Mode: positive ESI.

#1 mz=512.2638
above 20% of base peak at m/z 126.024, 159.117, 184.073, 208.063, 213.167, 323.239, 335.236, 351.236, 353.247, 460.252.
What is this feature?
Tentative formulas, best first: C26H42NO7S+ 0.13. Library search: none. Eluted at 3.6 min.

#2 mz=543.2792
below 20% at m/z 141.019 [C6H5O4+], 184.075, 272.211, 283.204 [C20H27O+], 295.205 [C21H27O+].
above 20% of base peak at m/z 253.194 [C19H25+], 271.206 [C19H27O+], 313.217 [C21H29O2+], 331.225 [C21H31O3+], 332.231.
Annotation?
Tentatively Cortolone-3-glucuronide, CC12CC(OC3OC(C(=O)O)C(O)C(O)C3O)CCC1CCC1C2C(=O)CC2(C)C1CCC2(O)C(O)CO or a related isomer (C27H42O11, [M+H]+). Class: Steroids and steroid derivatives. Estimated probability 0.51. Eluted at 3.8 min.
Possible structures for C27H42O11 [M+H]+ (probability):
CC12CCC(OC3OC(C(=O)O)C(O)C(O)C3O)CC1CCC1C2C(=O)CC2(C)C1CCC2(O)C(O)CO (0.23)
Cortolone-3-glucuronide, CC12CC(OC3OC(C(=O)O)C(O)C(O)C3O)CCC1CCC1C2C(=O)CC2(C)C1CCC2(O)C(O)CO (0.13)
CC12CCC(O)CC1CCC1C2C(O)CC2(C)C1CCC2(O)C(=O)COC1OC(C(=O)O)C(O)C(O)C1O (0.05)
other (0.59)

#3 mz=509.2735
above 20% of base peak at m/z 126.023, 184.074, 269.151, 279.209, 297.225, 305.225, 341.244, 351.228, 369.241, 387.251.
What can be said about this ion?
No formula scored well. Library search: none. Eluted at 3.9 min.

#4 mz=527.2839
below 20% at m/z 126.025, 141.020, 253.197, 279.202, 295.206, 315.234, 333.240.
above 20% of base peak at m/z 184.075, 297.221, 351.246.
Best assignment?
No formula scored well. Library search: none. Eluted at 3.9 min.

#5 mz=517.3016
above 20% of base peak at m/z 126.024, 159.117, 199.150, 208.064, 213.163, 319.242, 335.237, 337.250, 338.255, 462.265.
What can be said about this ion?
Tentatively Taurocholic acid, CC(CCC(=O)NCCS(=O)(=O)O)C1CCC2C3C(O)CC4CC(O)CCC4(C)C3CC(O)C12C or a related isomer (C26H45NO7S, [M+H]+). The selected precursor is its M+1 isotope peak. Estimated probability 0.65. Eluted at 3.9 min.

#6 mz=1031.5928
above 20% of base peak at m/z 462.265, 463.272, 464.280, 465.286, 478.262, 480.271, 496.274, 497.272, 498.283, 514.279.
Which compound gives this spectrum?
Ion formula probably C52H91N2O14S2+. Estimated probability 0.69. Eluted at 4.0 min.

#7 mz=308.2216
below 20% at m/z 123.070, 137.087, 147.118 [C11H15+], 179.123, 206.159, 220.167, 262.219 [C17H28NO+ (loss of CH2O2)], 291.210.
above 20% of base peak at m/z 290.213 [C18H28NO2+ (loss of H2O)], 308.220 [C18H30NO3+ precursor].
Annotation?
Likely formula C18H29NO3 ([M+H]+, ion C18H30NO3+). Estimated probability 0.77. Eluted at 4.3 min.
Possible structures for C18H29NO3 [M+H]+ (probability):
O=C(O)CC1(CN2CC3(CCCCC3)CC2=O)CCCCC1 (0.39)
1-hydroxy-12-(5-hydroxy-6-methylpyridin-2-yl)dodecan-6-one, Cc1nc(CCCCCCC(=O)CCCCCO)ccc1O (0.06)
other (0.55)

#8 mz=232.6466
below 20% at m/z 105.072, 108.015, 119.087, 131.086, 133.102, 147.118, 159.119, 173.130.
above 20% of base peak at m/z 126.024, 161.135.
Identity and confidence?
No formula scored well. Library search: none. Eluted at 4.3 min.

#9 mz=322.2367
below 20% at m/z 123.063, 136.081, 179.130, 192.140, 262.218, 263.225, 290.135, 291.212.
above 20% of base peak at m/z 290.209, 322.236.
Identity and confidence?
Ion formula probably C19H32NO3+. A better scan would help confirm this. Eluted at 4.6 min.

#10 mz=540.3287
below 20% at m/z 104.109 [C5H14NO+], 125.001 [C2H6O4P+], 185.078, 258.112, 508.296, 520.240, 522.316, 538.249, 540.328 [C25H51NO9P+ precursor].
above 20% of base peak at m/z 184.074 [C5H15NO4P+].
What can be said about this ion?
Likely formula C25H50NO9P ([M+H]+, ion C25H51NO9P+). Estimated probability 0.83. Eluted at 4.7 min.

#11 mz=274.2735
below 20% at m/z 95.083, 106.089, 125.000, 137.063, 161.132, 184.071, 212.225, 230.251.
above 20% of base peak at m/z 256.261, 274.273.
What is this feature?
Ion formula probably C16H36NO2+. Eluted at 4.8 min.

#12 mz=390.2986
above 20% of base peak at m/z 147.118 [C11H15+], 159.118 [C12H15+], 173.135 [C13H17+], 189.128 [C13H17O+], 199.149 [C15H19+], 213.165 [C16H21+], 319.240 [C24H31+ (loss of H9NO3)], 337.250 [C24H33O+ (loss of 2 H2O + NH3)], 338.256, 355.265 [C24H35O2+ (loss of H2O + NH3)].
Annotation?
Tentatively CC(CCC(N)=O)C1CCC2C3C(=O)CC4CC(O)CCC4(C)C3CCC12C (C24H39NO3, [M+H]+). Estimated probability 0.55. Eluted at 4.8 min.
Possible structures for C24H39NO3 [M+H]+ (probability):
CC(CCC(N)=O)C1CCC2C3C(=O)CC4CC(O)CCC4(C)C3CCC12C (0.55)
other (0.45)

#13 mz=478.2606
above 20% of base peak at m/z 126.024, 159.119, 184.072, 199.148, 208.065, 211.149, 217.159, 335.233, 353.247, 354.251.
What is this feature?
No formula scored well. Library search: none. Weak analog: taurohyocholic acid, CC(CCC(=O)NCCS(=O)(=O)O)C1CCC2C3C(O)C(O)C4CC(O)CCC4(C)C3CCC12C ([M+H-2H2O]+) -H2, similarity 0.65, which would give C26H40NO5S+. Eluted at 4.9 min.

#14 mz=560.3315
below 20% at m/z 337.271 [C19H38NaO3+], 378.264 [C20H37NNaO4+], 503.243, 560.332 [C26H52NNaO8P+ precursor].
above 20% of base peak at m/z 104.111, 146.983, 184.075, 377.266, 501.258 [C23H43NaO8P+ (loss of C3H9N)], 502.256 [C22H42NNaO8P+ (loss of C4H10)].
Annotation?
Likely formula C26H52NO8P ([M+Na]+, ion C26H52NNaO8P+). Estimated probability 0.95. Eluted at 5.0 min.

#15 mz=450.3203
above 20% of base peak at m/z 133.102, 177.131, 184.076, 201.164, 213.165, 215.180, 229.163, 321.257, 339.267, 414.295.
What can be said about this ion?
No formula scored well. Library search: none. Eluted at 5.0 min.

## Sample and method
Source given for the study: animalia
MS platform: maXis
Preparation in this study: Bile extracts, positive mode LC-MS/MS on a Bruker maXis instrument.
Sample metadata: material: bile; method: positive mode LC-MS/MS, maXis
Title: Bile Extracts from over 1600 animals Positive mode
